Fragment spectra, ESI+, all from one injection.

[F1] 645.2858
[265.0847,7%],[266.0875,7%],[299.0945,2%],[334.1239,3%],[403.1126,2%] C22H20NaO6+,[403.1928,17%] C26H27O4+,[404.1950,5%],[642.4307,2%],[643.5835,4%],[645.2831,100%] precursor
What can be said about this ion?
Likely formula C39H42O7 ([M+Na]+, ion C39H42NaO7+). This ion alone may not settle the call. RT 666 s.

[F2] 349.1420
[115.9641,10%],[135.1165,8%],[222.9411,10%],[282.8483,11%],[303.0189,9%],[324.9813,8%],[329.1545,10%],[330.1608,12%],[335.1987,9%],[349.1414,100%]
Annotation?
Tentative composition C20H22NaO4+. This ion alone may not settle the call. RT 703 s.

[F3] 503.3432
[181.0847,4%],[183.1047,4%],[195.1043,3%],[196.1106,18%] C14H14N+,[210.1352,3%],[252.0918,3%],[252.1759,100%] C18H22N+,[253.1789,19%],[447.2880,3%],[503.3388,7%] precursor
What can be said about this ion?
Tentative composition C36H43N2+. RT 710 s.

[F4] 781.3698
[252.1736,11%],[402.1811,9%],[697.2798,34%] C42H42NaO8+ (C6H12 lost),[712.2958,72%],[713.3088,41%],[714.3118,14%],[715.3139,8%],[778.5842,9%],[779.5894,12%],[781.3705,100%] precursor
Identity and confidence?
Likely formula C48H54O8 ([M+Na]+, ion C48H54NaO8+). This scan alone may not settle the call. RT 766 s.
Ranked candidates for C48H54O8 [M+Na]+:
- Marshdimerin, C=CC(C)(C)Oc1c2c(c(Oc3c4c(c(C(C)(C)C=C)c5oc(=O)c(C(C)(C)C=C)cc35)OC(C)(C)C=C4)c3oc(=O)c(C(C)(C)C=C)cc13)OC(C)(C)C=C2 19%
- none of these 81%

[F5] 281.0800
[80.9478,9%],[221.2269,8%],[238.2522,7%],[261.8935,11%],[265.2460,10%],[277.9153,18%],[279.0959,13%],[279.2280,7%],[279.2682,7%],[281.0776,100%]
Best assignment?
Tentative composition C15H14NaO4+. This ion alone may not settle the call. RT 796 s.

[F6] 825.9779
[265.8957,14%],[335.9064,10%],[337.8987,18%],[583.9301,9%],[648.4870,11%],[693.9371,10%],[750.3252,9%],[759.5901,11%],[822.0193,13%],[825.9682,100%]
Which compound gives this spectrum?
Mass differences fit C5H8O4 to 693.9371. No confident formula. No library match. RT 900 s.

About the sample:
Organism or sample type: Citrus sinensis
Acquired on: maXis 4G
Preparation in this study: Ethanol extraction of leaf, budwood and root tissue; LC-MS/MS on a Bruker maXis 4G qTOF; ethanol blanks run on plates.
Strain: Hamlin scion
Material: Roots
Setting: orchard grove
Genotype: rootstock Swingle
Disease rating: 3
Extract: ethanol
Title: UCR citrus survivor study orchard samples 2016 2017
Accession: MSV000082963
